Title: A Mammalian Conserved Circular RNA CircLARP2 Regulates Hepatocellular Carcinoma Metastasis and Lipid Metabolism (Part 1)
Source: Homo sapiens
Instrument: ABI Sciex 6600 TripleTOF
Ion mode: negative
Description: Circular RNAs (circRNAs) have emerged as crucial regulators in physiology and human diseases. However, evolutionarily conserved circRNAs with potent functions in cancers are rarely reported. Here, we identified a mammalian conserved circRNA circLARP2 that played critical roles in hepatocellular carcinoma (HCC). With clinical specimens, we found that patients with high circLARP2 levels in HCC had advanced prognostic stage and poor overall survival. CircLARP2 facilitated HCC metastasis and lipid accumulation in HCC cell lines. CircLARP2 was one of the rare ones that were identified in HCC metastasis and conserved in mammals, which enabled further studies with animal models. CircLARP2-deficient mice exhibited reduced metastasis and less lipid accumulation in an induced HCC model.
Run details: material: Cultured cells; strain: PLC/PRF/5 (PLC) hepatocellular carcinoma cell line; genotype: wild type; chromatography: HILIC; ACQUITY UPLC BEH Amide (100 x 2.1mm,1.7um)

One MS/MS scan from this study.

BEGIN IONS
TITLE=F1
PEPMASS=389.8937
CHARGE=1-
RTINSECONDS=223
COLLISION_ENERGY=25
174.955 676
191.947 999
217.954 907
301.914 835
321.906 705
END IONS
Likely inorganic or metal-containing ion. Confidence 0.65.
